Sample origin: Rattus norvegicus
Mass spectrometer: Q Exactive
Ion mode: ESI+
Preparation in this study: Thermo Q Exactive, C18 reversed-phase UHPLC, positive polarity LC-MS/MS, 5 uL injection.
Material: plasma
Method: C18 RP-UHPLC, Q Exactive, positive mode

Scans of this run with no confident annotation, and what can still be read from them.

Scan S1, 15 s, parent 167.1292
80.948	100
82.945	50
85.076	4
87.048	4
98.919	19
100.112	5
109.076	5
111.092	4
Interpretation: Composition C8H15N4+; not identified further. A better scan would help confirm this. Some main peaks are unassigned, so the spectrum may be mixed.

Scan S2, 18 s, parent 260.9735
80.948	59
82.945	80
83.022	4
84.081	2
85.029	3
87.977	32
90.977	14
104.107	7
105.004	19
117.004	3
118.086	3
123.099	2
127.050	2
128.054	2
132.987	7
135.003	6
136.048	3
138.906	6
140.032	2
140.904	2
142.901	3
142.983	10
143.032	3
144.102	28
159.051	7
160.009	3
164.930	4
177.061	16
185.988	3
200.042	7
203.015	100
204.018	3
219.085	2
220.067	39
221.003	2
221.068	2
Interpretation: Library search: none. Formula: undetermined.

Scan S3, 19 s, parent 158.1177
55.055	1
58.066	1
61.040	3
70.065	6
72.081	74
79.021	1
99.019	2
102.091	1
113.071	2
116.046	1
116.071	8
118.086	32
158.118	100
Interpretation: Ion formula probably C8H16NO2+. Estimated probability 0.86.
Peak assignments: 158.118 C8H16NO2+ precursor; 118.086 C5H12NO2+ (loss of C3H4); 116.071 C5H10NO2+ (loss of C3H6); 72.081 C4H10N+ (loss of C4H6O2); 70.065 C4H8N+ (loss of C4H8O2)

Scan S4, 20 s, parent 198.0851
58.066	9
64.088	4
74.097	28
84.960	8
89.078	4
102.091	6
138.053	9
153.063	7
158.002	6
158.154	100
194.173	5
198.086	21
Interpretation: Composition C6H13N3NaO3+; not identified further. This ion alone may not settle the call. Some main peaks are unassigned, so the spectrum may be mixed.

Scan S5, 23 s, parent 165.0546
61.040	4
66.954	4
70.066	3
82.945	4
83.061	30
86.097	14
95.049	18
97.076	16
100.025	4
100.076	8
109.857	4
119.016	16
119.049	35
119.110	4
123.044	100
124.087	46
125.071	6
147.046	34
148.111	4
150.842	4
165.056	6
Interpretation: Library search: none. Formula: undetermined. Precursor loses C2H2O to 123.044, CH2O2 to 119.049. Fragments with one fitting formula: 123.044 C7H7O2+, 100.076 C5H10NO+, 95.049 C6H7O+, 86.097 C5H12N+, 83.061 C4H7N2+.

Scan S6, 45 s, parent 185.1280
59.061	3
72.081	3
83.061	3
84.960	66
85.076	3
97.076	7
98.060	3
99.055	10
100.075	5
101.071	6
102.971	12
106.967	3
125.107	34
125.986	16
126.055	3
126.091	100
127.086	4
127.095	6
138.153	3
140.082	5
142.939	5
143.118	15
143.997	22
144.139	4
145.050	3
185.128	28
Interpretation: Ion C9H17N2O2+, likely [M+H]+ of C9H16N2O2; structure open. Estimated probability 0.85.
Ranked candidates for C9H16N2O2 [M+H]+: N-[3-(2-oxopyrrolidin-1-yl)propyl]acetamide, CC(=O)NCCCN1CCCC1=O 0.30; not listed 0.70
Peak assignments: 185.128 C9H17N2O2+ precursor; 143.118 C7H15N2O+ (loss of C2H2O); 127.086 C6H11N2O+ (loss of C3H6O); 126.091 C7H12NO+ (loss of C2H5NO); 125.107 C7H13N2+ (loss of C2H4O2); 101.071 C4H9N2O+ (loss of C5H8O); 100.075 C5H10NO+ (loss of C4H7NO); 99.055 C4H7N2O+ (loss of C5H10O); 97.076 C5H9N2+ (loss of C4H8O2)

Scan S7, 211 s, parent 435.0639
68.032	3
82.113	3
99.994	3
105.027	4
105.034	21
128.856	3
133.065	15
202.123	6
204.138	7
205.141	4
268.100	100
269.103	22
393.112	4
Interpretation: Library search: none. Candidate ion formulas, none certain: C14H19N4O8S2+ 0.56. The first would be C14H18N4O8S2 as [M+H]+. Assuming C14H19N4O8S2+: main product ions: 268.100 C13H18NO3S+, 204.138 C13H18NO+, 202.123 C13H16NO+, 133.065 C9H9O+, 105.034 C7H5O+.

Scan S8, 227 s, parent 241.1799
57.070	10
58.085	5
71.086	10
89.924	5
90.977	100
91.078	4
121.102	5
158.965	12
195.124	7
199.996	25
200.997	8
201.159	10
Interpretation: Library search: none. Formula: undetermined. Fragments with one fitting formula: 121.102 C9H13+, 71.086 C5H11+, 57.070 C4H9+.

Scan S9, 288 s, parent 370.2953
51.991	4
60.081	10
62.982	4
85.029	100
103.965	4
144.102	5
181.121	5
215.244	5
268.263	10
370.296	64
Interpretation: Ion C21H40NO4+, likely [M]+ of C21H40NO4; structure open. Likely class: Fatty Acyls. Estimated probability 0.85.
Peak assignments: 370.296 C21H40NO4+ precursor; 268.263 C17H34NO+; 144.102 C7H14NO2+; 85.029 C4H5O2+; 60.081 C3H10N+

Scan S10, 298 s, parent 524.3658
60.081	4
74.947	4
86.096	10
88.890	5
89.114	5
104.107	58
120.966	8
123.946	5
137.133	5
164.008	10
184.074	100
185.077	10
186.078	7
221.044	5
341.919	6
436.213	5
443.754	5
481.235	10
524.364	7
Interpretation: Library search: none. Formula: undetermined. Fragments with one fitting formula: 137.133 C10H17+, 104.107 C5H14NO+, 86.096 C5H12N+. Often a marker: 104.107 (choline); isomers are possible.

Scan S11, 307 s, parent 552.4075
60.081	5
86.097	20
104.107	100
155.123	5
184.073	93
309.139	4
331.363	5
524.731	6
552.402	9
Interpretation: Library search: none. Candidate ion formulas, none certain: C32H58NO4S+ 0.11. Fragments with one fitting formula: 104.107 C5H14NO+, 86.097 C5H12N+, 60.081 C3H10N+. Often a marker: 104.107 (choline); isomers are possible.
